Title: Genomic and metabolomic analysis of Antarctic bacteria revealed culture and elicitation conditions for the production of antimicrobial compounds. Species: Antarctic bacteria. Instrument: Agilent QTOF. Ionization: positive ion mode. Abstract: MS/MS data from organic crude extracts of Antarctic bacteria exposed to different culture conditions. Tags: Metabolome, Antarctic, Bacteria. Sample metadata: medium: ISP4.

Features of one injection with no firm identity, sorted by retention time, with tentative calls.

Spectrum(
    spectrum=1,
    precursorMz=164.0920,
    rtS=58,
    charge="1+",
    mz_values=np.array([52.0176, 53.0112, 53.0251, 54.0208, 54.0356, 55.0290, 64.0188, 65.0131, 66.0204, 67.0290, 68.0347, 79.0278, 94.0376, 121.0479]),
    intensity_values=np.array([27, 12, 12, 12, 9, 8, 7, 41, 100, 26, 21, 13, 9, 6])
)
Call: [M+H]+ of C7H9N5, probably 6-dimethylaminopurine, CN(C)c1ncnc2nc[nH]c12. Confidence 0.87.
Ranked candidates for C7H9N5 [M+H]+: 6-dimethylaminopurine, CN(C)c1ncnc2nc[nH]c12 (0.87) | other (0.13)
Peak formulas, by exact mass: m/z 52.0176 C3H2N+ | m/z 55.0290 C2H3N2+ | m/z 64.0188 C4H2N+ | m/z 65.0131 C3HN2+ | m/z 67.0290 C3H3N2+ | m/z 79.0278 C4H3N2+

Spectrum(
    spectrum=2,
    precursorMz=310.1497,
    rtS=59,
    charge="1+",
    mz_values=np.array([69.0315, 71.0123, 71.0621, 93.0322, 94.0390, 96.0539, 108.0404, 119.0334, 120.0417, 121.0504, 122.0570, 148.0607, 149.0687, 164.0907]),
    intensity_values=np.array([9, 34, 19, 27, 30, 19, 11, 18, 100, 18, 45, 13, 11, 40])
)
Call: Tentatively COC1C(CO)OC(n2cnc3c(N(C)C)ncnc32)C1O or a related isomer (C13H19N5O4, [M+H]+). Class: Purine nucleosides. Confidence 0.50.
Ranked candidates for C13H19N5O4 [M+H]+: COC1C(CO)OC(n2cnc3c(N(C)C)ncnc32)C1O (0.14) | COC1C(O)C(CO)OC1n1cnc2c(N(C)C)ncnc21 (0.05) | COCC1OC(n2cnc3c(N(C)C)ncnc32)C(O)C1O (in silico) (0.05) | other (0.76)
Peak formulas, by exact mass: m/z 71.0123 C3H3O2+ | m/z 93.0322 C6H5O+ | m/z 94.0390 C4H4N3+ | m/z 96.0539 C4H6N3+ | m/z 164.0907 C6H14NO4+

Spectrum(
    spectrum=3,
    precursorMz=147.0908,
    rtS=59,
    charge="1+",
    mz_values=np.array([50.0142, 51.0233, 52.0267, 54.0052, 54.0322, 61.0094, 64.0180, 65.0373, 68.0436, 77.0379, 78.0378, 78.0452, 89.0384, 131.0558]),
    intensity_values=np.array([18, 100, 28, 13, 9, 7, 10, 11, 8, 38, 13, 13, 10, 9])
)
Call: [M+H]+ of C9H10N2, probably Dimethylbenzimidazole, Cc1cc2nc[nH]c2cc1C. Confidence 0.71.
Ranked candidates for C9H10N2 [M+H]+: Dimethylbenzimidazole, Cc1cc2nc[nH]c2cc1C (0.71) | other (0.29)
Peak formulas, by exact mass: m/z 51.0233 C4H3+ | m/z 54.0322 C3H4N+ | m/z 64.0180 C4H2N+ | m/z 65.0373 C5H5+ | m/z 77.0379 C6H5+ phenyl | m/z 89.0384 C7H5+

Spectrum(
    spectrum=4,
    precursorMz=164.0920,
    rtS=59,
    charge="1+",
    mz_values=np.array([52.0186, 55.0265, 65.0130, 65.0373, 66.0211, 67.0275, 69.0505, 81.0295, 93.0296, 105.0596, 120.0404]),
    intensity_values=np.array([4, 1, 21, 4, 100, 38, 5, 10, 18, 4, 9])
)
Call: Tentatively 6-dimethylaminopurine, CN(C)c1ncnc2nc[nH]c12 (C7H9N5, [M+H]+). Class: Imidazopyrimidines. Confidence 0.70.
Ranked candidates for C7H9N5 [M+H]+: 6-dimethylaminopurine, CN(C)c1ncnc2nc[nH]c12 (0.70) | other (0.30)
Peak formulas, by exact mass: m/z 52.0186 C3H2N+ | m/z 65.0130 C3HN2+ | m/z 67.0275 C3H3N2+

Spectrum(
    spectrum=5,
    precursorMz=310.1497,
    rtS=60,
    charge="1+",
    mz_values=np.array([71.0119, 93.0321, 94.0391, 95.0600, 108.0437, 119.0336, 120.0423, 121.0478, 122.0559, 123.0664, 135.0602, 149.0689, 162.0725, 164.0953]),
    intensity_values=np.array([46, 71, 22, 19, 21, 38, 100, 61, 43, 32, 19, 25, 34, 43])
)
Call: Tentatively COC1C(CO)OC(n2cnc3c(N(C)C)ncnc32)C1O or a related isomer (C13H19N5O4, [M+H]+). Class: Purine nucleosides. Confidence 0.50.
Ranked candidates for C13H19N5O4 [M+H]+: COC1C(CO)OC(n2cnc3c(N(C)C)ncnc32)C1O (0.14) | COC1C(O)C(CO)OC1n1cnc2c(N(C)C)ncnc21 (0.05) | COCC1OC(n2cnc3c(N(C)C)ncnc32)C(O)C1O (in silico) (0.05) | other (0.76)
Peak formulas, by exact mass: m/z 71.0119 C3H3O2+ | m/z 94.0391 C4H4N3+ | m/z 95.0600 C5H7N2+ | m/z 108.0437 C6H6NO+

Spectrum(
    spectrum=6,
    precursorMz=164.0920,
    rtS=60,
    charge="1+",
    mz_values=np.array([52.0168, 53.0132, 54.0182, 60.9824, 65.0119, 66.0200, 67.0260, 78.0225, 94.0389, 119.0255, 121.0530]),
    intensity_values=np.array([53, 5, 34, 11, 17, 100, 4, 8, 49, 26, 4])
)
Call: [M+H]+ of C7H9N5, probably 6-dimethylaminopurine, CN(C)c1ncnc2nc[nH]c12. This scan alone may not settle the call. Confidence 0.72.
Ranked candidates for C7H9N5 [M+H]+: 6-dimethylaminopurine, CN(C)c1ncnc2nc[nH]c12 (0.72) | N,N-dimethylpurin-4-amine, CN(C)C12N=CN=CC1=NC=N2 (0.04) | other (0.24)
Peak formulas, by exact mass: m/z 52.0168 C3H2N+ | m/z 53.0132 C2HN2+ | m/z 65.0119 C3HN2+ | m/z 94.0389 C4H4N3+

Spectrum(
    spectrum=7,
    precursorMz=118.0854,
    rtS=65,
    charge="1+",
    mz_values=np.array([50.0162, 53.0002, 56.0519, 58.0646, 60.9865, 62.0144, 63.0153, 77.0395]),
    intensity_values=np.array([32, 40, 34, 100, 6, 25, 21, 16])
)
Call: Ion formula C5H12NO2+; adduct and structure open. This scan alone may not settle the call.

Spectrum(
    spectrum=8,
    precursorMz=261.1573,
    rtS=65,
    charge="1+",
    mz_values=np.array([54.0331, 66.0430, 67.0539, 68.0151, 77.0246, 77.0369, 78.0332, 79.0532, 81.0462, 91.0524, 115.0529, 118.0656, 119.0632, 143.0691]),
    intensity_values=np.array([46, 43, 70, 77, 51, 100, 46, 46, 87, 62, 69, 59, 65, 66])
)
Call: Low-mass fragments fit 54.0331 C3H4N+. No formula scored well. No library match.

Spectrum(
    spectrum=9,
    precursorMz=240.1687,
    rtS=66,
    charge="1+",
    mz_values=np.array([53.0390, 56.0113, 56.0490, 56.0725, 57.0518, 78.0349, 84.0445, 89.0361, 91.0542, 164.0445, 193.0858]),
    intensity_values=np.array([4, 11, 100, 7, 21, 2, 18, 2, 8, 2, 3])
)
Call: Tentative composition C12H22N3O2+. This scan alone may not settle the call. Confidence 0.67.
Peak formulas, by exact mass: m/z 56.0113 C2H2NO+ | m/z 56.0490 C3H6N+ | m/z 84.0445 C4H6NO+ | m/z 91.0542 C7H7+

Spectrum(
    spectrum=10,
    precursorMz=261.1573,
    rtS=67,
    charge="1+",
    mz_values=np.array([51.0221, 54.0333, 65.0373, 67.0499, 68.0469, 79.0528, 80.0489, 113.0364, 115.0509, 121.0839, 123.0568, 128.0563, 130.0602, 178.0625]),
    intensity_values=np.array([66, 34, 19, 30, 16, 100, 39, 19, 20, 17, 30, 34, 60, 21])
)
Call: Low-mass fragments fit 54.0333 C3H4N+. No formula scored well. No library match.

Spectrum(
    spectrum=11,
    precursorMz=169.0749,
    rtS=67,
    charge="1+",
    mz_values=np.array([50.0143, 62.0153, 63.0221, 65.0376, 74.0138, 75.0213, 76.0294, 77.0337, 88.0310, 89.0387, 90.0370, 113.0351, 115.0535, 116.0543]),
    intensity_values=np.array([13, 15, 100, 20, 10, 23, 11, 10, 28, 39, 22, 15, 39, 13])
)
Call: Tentatively Norharman, c1ccc2c(c1)[nH]c1cnccc12 (C11H8N2, [M+H]+). Confidence 0.52.
Ranked candidates for C11H8N2 [M+H]+: Norharman, c1ccc2c(c1)[nH]c1cnccc12 (0.52) | C1=Cc2c[nH]c3cccc(c23)C=N1 (0.04) | other (0.44)
Peak formulas, by exact mass: m/z 63.0221 C5H3+ | m/z 65.0376 C5H5+ | m/z 89.0387 C7H5+ | m/z 115.0535 C9H7+

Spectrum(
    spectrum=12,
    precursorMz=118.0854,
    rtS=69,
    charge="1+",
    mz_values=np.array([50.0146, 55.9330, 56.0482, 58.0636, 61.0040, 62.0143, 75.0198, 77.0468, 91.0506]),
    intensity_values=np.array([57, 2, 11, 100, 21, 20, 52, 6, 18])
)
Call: Tentative composition C5H12NO2+. Class: Carboxylic acids and derivatives. Confidence 0.84.
Peak formulas, by exact mass: m/z 56.0482 C3H6N+ | m/z 58.0636 C3H8N+

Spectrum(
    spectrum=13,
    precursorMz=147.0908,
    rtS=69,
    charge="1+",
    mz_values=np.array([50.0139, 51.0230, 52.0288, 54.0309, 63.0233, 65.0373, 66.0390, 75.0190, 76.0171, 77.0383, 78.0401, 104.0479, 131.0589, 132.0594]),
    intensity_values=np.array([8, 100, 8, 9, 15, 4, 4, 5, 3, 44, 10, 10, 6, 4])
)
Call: [M+H]+ of C9H10N2, probably Dimethylbenzimidazole, Cc1cc2nc[nH]c2cc1C. Confidence 0.72.
Ranked candidates for C9H10N2 [M+H]+: Dimethylbenzimidazole, Cc1cc2nc[nH]c2cc1C (0.72) | other (0.28)
Peak formulas, by exact mass: m/z 51.0230 C4H3+ | m/z 63.0233 C5H3+ | m/z 77.0383 C6H5+ phenyl | m/z 104.0479 C7H6N+ | m/z 131.0589 C8H7N2+

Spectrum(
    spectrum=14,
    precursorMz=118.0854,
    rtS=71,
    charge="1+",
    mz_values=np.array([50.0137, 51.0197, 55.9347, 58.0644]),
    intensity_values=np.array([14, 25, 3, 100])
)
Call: Tentative composition C5H12NO2+. Confidence 0.56.
Peak formulas, by exact mass: m/z 58.0644 C3H8N+

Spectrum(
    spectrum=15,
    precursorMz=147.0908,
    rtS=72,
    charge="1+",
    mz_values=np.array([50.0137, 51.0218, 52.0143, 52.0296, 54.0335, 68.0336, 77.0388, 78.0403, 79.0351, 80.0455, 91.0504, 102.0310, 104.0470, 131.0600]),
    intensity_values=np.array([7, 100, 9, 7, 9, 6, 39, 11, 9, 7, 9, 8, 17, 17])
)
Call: Likely formula C9H10N2 ([M+H]+, ion C9H11N2+). This scan alone may not settle the call. Confidence 0.92.
Ranked candidates for C9H10N2 [M+H]+: Dimethylbenzimidazole, Cc1cc2nc[nH]c2cc1C (0.26) | 4,5-dimethyl-1H-benzimidazole, Cc1ccc2[nH]cnc2c1C (0.05) | 2,6-dimethyl-1H-benzimidazole, Cc1ccc2nc(C)[nH]c2c1 (0.04) | other (0.65)
Peak formulas, by exact mass: m/z 51.0218 C4H3+ | m/z 54.0335 C3H4N+ | m/z 77.0388 C6H5+ | m/z 131.0600 C8H7N2+

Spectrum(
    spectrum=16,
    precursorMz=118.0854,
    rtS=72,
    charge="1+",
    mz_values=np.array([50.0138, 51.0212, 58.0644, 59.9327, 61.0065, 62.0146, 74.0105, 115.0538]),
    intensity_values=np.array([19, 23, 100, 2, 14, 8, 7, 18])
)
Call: Tentative composition C5H12NO2+. Class: Carboxylic acids and derivatives. Confidence 0.84.
Peak formulas, by exact mass: m/z 51.0212 C4H3+ | m/z 58.0644 C3H8N+

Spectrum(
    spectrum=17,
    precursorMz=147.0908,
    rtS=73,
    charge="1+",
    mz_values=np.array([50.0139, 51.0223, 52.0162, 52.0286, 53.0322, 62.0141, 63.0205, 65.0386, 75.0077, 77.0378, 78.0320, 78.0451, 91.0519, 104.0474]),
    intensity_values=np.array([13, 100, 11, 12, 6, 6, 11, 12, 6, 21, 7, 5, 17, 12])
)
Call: [M+H]+ of C9H10N2, probably Dimethylbenzimidazole, Cc1cc2nc[nH]c2cc1C. Confidence 0.71.
Ranked candidates for C9H10N2 [M+H]+: Dimethylbenzimidazole, Cc1cc2nc[nH]c2cc1C (0.71) | other (0.29)
Peak formulas, by exact mass: m/z 51.0223 C4H3+ | m/z 65.0386 C5H5+ | m/z 77.0378 C6H5+ phenyl | m/z 78.0320 C5H4N+

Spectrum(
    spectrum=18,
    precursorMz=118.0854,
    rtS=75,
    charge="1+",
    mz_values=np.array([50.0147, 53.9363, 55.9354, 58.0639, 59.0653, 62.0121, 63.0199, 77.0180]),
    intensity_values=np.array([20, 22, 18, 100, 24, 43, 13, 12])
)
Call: Tentative composition C5H12NO2+.

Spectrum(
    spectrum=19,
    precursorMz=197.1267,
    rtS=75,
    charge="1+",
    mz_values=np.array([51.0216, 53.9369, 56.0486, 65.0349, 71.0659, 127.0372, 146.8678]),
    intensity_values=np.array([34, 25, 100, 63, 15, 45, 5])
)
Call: Tentative composition C10H17N2O2+. This scan alone may not settle the call. Confidence 0.66.
Peak formulas, by exact mass: m/z 51.0216 C4H3+ | m/z 56.0486 C3H6N+

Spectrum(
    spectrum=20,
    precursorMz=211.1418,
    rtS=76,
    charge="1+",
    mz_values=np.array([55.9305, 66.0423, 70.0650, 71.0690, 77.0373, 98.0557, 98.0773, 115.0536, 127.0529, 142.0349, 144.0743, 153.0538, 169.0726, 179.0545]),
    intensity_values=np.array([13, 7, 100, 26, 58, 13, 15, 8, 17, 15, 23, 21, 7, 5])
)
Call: Likely formula C11H18N2O2 ([M+H]+, ion C11H19N2O2+). Class: Carboxylic acids and derivatives. This scan alone may not settle the call. Confidence 0.93.
Ranked candidates for C11H18N2O2 [M+H]+: Cyclo(proline-leucine), CC(C)CC1NC(=O)C2CCCN2C1=O (0.47) | other (0.53)
Peak formulas, by exact mass: m/z 70.0650 C4H8N+ | m/z 77.0373 C6H5+ | m/z 115.0536 C9H7+

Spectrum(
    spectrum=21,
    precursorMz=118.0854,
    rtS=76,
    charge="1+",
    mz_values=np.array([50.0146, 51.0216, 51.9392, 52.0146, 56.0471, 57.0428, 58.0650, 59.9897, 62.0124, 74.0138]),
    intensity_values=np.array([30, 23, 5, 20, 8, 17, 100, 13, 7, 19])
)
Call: Tentative composition C5H12NO2+. This scan alone may not settle the call. Confidence 0.88.
Peak formulas, by exact mass: m/z 51.0216 C4H3+ | m/z 58.0650 C3H8N+

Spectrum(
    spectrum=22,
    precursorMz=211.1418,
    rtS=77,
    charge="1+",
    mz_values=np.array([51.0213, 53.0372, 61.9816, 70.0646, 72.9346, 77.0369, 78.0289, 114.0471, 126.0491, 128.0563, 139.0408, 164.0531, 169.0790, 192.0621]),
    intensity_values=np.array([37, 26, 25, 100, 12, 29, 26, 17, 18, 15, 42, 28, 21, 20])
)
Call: Likely formula C11H18N2O2 ([M+H]+, ion C11H19N2O2+). This scan alone may not settle the call. Confidence 0.80.
Peak formulas, by exact mass: m/z 51.0213 C4H3+ | m/z 53.0372 C4H5+ | m/z 70.0646 C4H8N+ | m/z 77.0369 C6H5+

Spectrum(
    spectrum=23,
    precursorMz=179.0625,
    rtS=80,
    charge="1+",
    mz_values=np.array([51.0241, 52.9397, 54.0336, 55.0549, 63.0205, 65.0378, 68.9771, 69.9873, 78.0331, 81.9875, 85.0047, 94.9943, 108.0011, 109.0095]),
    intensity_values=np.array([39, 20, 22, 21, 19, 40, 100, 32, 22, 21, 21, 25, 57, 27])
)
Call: Tentative composition C9H11N2S+. Confidence 0.75.
Peak formulas, by exact mass: m/z 51.0241 C4H3+ | m/z 54.0336 C3H4N+ | m/z 55.0549 C4H7+ | m/z 65.0378 C5H5+ | m/z 78.0331 C5H4N+ | m/z 94.9943 C5H3S+ | m/z 109.0095 C6H5S+

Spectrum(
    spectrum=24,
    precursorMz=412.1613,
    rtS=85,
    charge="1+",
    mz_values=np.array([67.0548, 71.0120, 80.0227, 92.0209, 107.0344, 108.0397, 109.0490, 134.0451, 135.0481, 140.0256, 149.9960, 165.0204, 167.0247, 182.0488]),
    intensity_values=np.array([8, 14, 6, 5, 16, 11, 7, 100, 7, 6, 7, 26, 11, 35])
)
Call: Low-mass fragments fit 80.0227 C3H2N3+, 71.0120 C3H3O2+, 67.0548 C5H7+. No formula scored well. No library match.

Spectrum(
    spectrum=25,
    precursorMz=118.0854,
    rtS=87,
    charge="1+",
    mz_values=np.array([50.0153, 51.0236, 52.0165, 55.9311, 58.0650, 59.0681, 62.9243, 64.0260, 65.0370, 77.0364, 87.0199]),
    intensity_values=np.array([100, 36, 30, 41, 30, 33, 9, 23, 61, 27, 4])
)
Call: Tentative composition C5H12NO2+. Confidence 0.57.
Peak formulas, by exact mass: m/z 51.0236 C4H3+ | m/z 52.0165 C3H2N+ | m/z 58.0650 C3H8N+ | m/z 65.0370 C5H5+

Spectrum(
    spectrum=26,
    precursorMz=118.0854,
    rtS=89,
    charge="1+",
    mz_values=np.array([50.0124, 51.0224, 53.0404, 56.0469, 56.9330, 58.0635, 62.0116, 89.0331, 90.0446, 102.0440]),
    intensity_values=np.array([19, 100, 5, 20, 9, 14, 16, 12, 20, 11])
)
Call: Ion formula C5H12NO2+; adduct and structure open. This scan alone may not settle the call. Confidence 0.97.
Peak formulas, by exact mass: m/z 51.0224 C4H3+ | m/z 58.0635 C3H8N+

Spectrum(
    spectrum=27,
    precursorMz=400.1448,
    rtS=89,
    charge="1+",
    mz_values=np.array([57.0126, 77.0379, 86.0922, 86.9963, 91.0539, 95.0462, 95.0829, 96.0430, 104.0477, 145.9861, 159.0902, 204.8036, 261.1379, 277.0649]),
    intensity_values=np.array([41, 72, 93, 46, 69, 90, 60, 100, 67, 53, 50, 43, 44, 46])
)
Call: No formula scored well. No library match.

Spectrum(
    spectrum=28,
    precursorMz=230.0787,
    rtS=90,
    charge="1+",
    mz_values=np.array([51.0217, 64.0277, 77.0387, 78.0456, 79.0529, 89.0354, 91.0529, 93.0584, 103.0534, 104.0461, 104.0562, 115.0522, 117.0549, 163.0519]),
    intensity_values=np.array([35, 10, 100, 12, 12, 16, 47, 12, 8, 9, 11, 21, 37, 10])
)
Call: Tentative composition C13H12NO3+. Confidence 0.51.
Peak formulas, by exact mass: m/z 51.0217 C4H3+ | m/z 77.0387 C6H5+ | m/z 79.0529 C6H7+ | m/z 91.0529 C7H7+ | m/z 103.0534 C8H7+

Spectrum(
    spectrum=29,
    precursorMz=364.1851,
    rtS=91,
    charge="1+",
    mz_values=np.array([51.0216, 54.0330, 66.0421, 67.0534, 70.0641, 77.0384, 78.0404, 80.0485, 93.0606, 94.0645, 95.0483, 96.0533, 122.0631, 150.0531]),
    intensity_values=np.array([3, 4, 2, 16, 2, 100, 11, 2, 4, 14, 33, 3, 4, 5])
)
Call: Low-mass fragments fit 77.0384 C6H5+. Tentative formulas, best first: C18H26N3O5+ (score 0.20, explains 76%). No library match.
